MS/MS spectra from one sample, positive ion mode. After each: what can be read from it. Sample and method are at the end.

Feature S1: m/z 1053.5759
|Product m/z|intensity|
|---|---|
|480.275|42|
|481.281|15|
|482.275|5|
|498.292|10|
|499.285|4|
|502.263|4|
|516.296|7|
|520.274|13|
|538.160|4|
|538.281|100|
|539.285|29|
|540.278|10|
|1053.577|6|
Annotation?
The ion is C52H90N2NaO14S2+. Much of the strong signal is not assigned to this ion. Elutes at 4.4 min.

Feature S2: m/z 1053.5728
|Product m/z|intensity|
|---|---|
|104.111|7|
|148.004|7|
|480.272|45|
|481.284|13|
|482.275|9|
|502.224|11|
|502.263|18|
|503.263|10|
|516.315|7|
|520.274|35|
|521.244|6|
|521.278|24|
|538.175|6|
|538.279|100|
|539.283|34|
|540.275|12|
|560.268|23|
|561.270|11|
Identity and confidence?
The ion is C52H90N2NaO14S2+. Much of the strong signal is not assigned to this ion. Elutes at 4.5 min.

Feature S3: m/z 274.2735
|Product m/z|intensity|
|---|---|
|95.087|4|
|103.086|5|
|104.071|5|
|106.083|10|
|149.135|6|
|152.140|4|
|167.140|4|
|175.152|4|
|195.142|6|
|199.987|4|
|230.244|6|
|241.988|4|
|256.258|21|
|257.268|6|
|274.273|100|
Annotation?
Ion formula probably C16H36NO2+. Elutes at 4.7 min.

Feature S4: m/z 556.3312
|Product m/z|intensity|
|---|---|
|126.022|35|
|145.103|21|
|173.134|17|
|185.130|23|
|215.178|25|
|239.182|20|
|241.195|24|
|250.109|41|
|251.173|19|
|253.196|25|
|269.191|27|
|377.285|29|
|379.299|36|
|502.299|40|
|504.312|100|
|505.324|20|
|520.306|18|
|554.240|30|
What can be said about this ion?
The ion is C29H50NO7S+. Likely class: Steroids and steroid derivatives. Elutes at 4.9 min.
Peak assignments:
  126.022 = C2H8NO3S+
  145.103 = C8H17S+
  173.134 = C13H17+
  215.178 = C16H23+
  239.182 = C15H27S+
  241.195 = C18H25+
  502.299 = C29H44NO4S+
  520.306 = C29H46NO5S+

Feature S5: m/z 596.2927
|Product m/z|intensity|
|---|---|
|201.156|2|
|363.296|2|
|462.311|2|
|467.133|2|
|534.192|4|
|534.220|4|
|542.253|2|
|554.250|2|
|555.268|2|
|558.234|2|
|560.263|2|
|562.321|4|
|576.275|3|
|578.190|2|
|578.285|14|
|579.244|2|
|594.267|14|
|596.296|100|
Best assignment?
Mass differences fit H2O to 578.285, C3H6 to 554.250. No confident formula. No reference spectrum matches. Elutes at 4.9 min.

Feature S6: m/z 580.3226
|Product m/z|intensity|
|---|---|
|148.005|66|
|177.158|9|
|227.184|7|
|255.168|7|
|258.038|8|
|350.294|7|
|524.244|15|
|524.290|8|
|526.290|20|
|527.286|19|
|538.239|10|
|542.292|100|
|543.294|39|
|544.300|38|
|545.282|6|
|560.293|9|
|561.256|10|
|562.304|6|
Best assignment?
The ion is C29H51NNaO7S+. A better scan would help confirm this. Elutes at 5.0 min.

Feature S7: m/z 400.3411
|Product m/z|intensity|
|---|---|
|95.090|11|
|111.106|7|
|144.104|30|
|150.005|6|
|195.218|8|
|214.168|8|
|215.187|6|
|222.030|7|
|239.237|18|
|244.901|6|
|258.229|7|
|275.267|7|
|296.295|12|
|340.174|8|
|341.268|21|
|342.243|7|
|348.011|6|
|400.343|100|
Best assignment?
The ion is C23H46NO4+. Elutes at 5.8 min.

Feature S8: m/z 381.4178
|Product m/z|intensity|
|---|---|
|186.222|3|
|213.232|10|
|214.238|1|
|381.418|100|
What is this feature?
Ion formula probably C25H53N2+. Likely class: Organonitrogen compounds. Elutes at 6.9 min.
Peak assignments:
  186.222 = C12H28N+
  213.232 = C13H29N2+
  381.418 = precursor

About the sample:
Source given for the study: animalia
Acquired on: maXis
Preparation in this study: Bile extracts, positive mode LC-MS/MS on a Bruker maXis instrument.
Method: positive mode LC-MS/MS, maXis
Material: bile
Project: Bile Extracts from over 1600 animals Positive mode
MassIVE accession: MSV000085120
